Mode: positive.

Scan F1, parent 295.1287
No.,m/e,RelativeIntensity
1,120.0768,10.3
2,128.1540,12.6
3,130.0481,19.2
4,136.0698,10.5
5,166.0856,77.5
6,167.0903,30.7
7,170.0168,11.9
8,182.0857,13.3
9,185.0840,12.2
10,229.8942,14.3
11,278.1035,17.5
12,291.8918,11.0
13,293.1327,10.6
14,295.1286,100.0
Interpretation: Main product ions: 278.1035 C14H16NO5+, 166.0856 C9H12NO2+. Tentatively Glutamylphenylalanine, NC(CCC(=O)NC(Cc1ccccc1)C(=O)O)C(=O)O or a related isomer (C14H18N2O5, [M+H]+). Class: Carboxylic acids and derivatives. Confidence 0.65. Retention 1.9 min.
Possible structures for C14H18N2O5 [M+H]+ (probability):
- Glutamylphenylalanine, NC(CCC(=O)NC(Cc1ccccc1)C(=O)O)C(=O)O (0.43)
- not listed (0.57)

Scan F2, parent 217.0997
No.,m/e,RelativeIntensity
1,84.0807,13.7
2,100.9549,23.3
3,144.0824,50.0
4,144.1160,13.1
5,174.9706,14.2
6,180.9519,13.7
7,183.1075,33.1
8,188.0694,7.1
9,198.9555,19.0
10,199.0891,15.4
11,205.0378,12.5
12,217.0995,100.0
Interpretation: Losses from the precursor: H2O to 199.0891. Low-mass fragments fit 84.0807 C5H10N+. Commonly read as 84.0807 (lysine or pipecolate immonium), though other structures fit. Retention 2.0 min.

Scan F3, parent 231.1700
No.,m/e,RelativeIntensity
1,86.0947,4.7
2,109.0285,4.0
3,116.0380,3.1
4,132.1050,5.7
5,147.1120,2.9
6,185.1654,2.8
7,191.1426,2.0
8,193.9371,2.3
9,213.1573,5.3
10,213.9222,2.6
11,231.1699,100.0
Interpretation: Best ion formula, uncertain: C11H23N2O3+. A better scan would help confirm this. Retention 1.7 min.

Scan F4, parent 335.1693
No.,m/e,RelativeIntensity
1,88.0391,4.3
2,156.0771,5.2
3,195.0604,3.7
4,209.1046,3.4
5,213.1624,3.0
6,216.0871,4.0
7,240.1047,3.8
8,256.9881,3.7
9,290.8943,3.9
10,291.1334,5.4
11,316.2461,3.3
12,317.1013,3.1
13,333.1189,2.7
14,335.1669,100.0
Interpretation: Best ion formula, uncertain: C13H28NaO8+. Another ion of the same compound would help confirm this. Retention 1.9 min.

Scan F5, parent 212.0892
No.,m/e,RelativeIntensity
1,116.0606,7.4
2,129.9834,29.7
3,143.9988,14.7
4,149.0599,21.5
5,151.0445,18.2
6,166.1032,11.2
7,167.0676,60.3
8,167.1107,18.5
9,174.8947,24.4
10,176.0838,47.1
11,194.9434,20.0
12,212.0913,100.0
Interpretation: Composition C8H15NNaO4+; not identified further. Another ion of the same compound would help confirm this. Retention 2.0 min.

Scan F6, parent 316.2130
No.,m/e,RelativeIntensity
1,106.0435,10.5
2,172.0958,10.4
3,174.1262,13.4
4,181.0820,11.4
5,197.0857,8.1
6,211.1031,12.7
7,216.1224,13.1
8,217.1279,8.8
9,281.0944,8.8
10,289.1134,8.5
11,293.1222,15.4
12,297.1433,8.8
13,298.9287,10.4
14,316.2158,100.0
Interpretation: Best ion formula, uncertain: C16H30NO5+. A better scan would help confirm this. Retention 2.0 min.

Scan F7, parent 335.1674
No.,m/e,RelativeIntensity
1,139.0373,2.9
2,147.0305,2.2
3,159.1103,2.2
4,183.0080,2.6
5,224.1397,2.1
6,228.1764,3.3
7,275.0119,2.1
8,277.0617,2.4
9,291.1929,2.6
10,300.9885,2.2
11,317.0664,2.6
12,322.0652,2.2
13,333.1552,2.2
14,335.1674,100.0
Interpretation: Composition C13H28NaO8+; not identified further. Another ion of the same compound would help confirm this. Retention 2.0 min.

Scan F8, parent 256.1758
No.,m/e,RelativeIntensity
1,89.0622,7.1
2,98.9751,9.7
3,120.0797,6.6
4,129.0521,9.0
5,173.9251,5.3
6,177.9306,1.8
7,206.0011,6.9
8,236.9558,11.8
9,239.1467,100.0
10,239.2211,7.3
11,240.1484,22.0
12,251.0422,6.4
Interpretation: Likely pentaethylene glycol, OCCOCCOCCOCCOCCO (C10H22O6, [M+NH4]+). A better scan would help confirm this. Confidence 0.82. Retention 1.8 min.
Possible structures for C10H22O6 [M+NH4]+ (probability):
- pentaethylene glycol, OCCOCCOCCOCCOCCO (0.82)
- not listed (0.18)

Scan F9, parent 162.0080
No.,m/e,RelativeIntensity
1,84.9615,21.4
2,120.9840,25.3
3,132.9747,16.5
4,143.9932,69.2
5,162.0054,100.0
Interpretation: Likely inorganic or metal-containing ion. A better scan would help confirm this. Confidence 0.78. Retention 1.7 min.

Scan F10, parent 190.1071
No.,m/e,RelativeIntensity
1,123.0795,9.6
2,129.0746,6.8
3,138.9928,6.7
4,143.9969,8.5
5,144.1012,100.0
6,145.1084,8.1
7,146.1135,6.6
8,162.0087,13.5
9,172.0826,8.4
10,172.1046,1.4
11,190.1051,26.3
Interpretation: Best ion formula, uncertain: C8H16NO4+. Class: Carboxylic acids and derivatives. Confidence 0.88. Retention 2.0 min.

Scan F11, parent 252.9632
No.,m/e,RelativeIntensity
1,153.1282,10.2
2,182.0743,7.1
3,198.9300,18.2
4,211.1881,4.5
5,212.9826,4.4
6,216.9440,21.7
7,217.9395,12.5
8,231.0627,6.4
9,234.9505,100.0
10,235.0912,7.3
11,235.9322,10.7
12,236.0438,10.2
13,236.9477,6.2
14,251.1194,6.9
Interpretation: Likely inorganic or metal-containing ion. Confidence 0.80. Retention 1.9 min.

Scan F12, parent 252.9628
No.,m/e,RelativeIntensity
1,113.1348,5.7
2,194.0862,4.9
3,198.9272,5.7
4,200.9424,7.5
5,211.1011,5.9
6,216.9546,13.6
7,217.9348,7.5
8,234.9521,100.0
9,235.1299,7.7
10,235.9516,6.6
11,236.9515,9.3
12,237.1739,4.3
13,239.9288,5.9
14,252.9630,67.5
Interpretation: Likely inorganic or metal-containing ion. A better scan would help confirm this. Confidence 0.78. Retention 1.7 min.

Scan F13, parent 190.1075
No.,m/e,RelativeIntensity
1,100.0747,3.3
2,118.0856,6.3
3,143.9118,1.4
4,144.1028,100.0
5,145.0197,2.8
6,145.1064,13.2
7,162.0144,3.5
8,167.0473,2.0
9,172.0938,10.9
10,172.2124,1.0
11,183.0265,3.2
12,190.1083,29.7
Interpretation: Composition C8H16NO4+; not identified further. Class: Carboxylic acids and derivatives. A better scan would help confirm this. Confidence 0.98. Retention 2.0 min.

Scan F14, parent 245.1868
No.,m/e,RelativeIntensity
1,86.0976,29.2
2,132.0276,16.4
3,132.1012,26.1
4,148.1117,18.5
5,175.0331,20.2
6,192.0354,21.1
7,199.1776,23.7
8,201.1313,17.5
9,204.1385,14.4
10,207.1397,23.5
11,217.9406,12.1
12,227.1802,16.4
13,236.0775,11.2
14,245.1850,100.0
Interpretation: Assigned ions: 132.1012 C6H14NO2+, 86.0976 C5H12N+. C12H25N2O3+; most likely C12H24N2O3 as [M+H]+. No structure assigned. Retention 2.0 min.

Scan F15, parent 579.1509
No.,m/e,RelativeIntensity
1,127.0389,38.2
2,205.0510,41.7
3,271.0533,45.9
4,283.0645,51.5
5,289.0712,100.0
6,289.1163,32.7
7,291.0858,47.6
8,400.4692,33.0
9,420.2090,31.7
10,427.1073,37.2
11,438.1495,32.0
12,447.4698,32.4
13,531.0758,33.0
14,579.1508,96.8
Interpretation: Fragments: 427.1073 C22H19O9+, 291.0858 C15H15O6+, 289.0712 C15H13O6+, 283.0645 C9H15O10+, 205.0510 C11H9O4+, 127.0389 C6H7O3+. Best ion formula, uncertain: C30H27O12+. Class: Flavonoids. Confidence 0.58. Retention 2.0 min.

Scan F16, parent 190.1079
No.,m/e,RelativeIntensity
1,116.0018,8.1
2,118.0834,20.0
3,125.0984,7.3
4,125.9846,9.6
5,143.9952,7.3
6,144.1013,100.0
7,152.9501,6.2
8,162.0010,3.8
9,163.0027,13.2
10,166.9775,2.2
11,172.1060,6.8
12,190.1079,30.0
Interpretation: Composition C8H16NO4+; not identified further. Class: Carboxylic acids and derivatives. A better scan would help confirm this. Confidence 0.98. Retention 2.0 min.

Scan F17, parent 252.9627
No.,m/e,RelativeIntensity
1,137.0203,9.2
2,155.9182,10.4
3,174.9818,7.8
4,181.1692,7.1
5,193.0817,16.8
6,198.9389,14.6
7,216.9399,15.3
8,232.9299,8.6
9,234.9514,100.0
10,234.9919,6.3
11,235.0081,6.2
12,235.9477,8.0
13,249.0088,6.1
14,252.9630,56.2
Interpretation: Likely inorganic or metal-containing ion. A better scan would help confirm this. Confidence 0.77. Retention 1.8 min.

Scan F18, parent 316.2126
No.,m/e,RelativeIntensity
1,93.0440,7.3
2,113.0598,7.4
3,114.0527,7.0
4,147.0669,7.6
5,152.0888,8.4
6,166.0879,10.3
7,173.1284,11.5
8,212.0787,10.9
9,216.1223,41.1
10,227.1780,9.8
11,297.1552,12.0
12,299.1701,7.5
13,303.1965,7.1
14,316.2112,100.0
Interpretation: Best ion formula, uncertain: C16H30NO5+. A better scan would help confirm this. Retention 2.0 min.

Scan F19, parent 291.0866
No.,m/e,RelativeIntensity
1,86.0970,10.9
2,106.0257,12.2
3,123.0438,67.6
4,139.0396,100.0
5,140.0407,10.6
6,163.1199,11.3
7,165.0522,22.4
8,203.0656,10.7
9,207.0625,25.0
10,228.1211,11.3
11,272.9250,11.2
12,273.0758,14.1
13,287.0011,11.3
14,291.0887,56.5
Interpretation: Losses from the precursor: H2O to 273.0758. Low-mass fragments fit 86.0970 C5H12N+. Retention 1.9 min.

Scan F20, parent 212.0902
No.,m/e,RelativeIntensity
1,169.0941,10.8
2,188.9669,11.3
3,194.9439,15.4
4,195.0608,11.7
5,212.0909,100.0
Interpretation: Composition C8H15NNaO4+; not identified further. Another ion of the same compound would help confirm this. Retention 2.0 min.

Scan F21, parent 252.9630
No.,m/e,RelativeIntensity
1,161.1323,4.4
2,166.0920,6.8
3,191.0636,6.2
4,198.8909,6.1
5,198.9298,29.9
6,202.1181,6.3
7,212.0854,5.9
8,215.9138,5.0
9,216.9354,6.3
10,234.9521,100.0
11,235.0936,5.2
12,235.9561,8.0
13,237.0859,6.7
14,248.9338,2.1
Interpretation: Likely inorganic or metal-containing ion. A better scan would help confirm this. Confidence 0.78. Retention 2.0 min.

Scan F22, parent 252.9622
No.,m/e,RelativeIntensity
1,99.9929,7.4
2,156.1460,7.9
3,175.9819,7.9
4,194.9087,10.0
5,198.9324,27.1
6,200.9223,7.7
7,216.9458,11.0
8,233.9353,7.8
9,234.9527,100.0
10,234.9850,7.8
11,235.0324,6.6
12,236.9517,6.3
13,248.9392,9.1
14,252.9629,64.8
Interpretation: Likely inorganic or metal-containing ion. Confidence 0.80. Retention 1.8 min.

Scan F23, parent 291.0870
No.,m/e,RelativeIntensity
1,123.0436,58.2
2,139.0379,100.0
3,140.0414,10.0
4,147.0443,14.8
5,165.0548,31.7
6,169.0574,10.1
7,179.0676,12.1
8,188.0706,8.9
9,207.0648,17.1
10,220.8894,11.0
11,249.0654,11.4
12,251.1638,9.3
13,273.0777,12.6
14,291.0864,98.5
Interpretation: Fragments: 273.0777 C15H13O5+, 207.0648 C11H11O4+, 165.0548 C9H9O3+, 147.0443 C9H7O2+, 139.0379 C7H7O3+, 123.0436 C7H7O2+. Likely epicatechin, Oc1cc(O)c2c(c1)OC(c1ccc(O)c(O)c1)C(O)C2 (C15H14O6, [M+H]+). Class: Flavonoids. Confidence 0.79. Retention 1.9 min.
Possible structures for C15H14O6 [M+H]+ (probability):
- epicatechin, Oc1cc(O)c2c(c1)OC(c1ccc(O)c(O)c1)C(O)C2 (0.79)
- not listed (0.21)

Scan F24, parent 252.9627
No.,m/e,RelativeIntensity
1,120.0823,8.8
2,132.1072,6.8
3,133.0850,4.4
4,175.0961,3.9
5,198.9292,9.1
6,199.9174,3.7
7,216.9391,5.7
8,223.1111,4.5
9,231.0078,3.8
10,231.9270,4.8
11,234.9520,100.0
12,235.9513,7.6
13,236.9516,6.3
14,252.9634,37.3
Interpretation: Likely inorganic or metal-containing ion. Confidence 0.80. Retention 1.7 min.

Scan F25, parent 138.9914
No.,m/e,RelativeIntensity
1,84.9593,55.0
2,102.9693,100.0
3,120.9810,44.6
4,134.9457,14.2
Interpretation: Likely calcium adduct ion: CaCH7O5+. Confidence 0.79. Retention 1.7 min.

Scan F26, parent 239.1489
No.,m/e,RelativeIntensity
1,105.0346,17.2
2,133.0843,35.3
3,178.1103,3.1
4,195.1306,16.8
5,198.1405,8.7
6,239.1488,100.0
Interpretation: Likely pentaethylene glycol, OCCOCCOCCOCCOCCO (C10H22O6, [M+H]+). A better scan would help confirm this. Confidence 0.87. Retention 1.8 min.
Possible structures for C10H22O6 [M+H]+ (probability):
- pentaethylene glycol, OCCOCCOCCOCCOCCO (0.87)
- not listed (0.13)

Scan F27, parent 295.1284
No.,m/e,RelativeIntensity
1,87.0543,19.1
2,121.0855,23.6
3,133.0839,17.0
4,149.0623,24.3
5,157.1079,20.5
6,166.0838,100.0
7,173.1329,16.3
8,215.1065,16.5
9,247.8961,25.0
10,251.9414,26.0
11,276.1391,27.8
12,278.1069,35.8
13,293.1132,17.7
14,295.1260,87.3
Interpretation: Fragment formulas: 121.0855 C5H13O3+, 87.0543 C3H7N2O+. C14H19N2O5+; most likely C14H18N2O5 as [M+H]+. No structure assigned. Retention 1.8 min.

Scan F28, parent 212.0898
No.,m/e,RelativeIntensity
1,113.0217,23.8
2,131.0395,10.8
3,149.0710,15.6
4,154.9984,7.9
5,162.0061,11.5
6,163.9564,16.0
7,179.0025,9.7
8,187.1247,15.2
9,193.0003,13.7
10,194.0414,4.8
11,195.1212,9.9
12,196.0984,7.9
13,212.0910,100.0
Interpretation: Best ion formula, uncertain: C8H15NNaO4+. Another ion of the same compound would help confirm this. Retention 2.0 min.

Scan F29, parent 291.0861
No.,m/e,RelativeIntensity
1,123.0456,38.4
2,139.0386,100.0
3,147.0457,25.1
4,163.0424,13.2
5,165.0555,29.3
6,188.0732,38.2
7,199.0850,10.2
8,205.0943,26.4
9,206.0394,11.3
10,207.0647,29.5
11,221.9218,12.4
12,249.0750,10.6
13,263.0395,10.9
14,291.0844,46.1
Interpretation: Fragment formulas: 207.0647 C11H11O4+, 139.0386 C7H7O3+, 123.0456 C7H7O2+. C15H15O6+; most likely C15H14O6 as [M+H]+. No structure assigned. Class: Flavonoids. Confidence 0.89. Retention 1.9 min.
Possible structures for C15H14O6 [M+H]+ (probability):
- epicatechin, Oc1cc(O)c2c(c1)OC(c1ccc(O)c(O)c1)C(O)C2 (0.25)
- 2-(2,3-dihydroxyphenyl)-3,4-dihydro-2H-chromene-3,5,7-triol, Oc1cc(O)c2c(c1)OC(c1cccc(O)c1O)C(O)C2 (0.08)
- 3`,4,4`,5,7-Pentahydroxyflavan, Oc1cc(O)c2c(c1)OC(c1ccc(O)c(O)c1)CC2O (0.06)
- not listed (0.61)

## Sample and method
Sample origin: Homo sapiens
Instrument: maXis
Study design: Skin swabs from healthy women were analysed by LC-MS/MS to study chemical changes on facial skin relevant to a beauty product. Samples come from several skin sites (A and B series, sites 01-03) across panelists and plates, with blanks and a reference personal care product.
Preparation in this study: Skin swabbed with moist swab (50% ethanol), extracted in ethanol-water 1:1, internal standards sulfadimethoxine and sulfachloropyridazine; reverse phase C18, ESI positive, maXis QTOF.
Method: C18 reverse phase, ESI positive, maXis
Material: facial skin swab
Clinical group: healthy
Extract: ethanol-water 1:1
Title: Shiseido skin samples
Tags: skin, beauty products
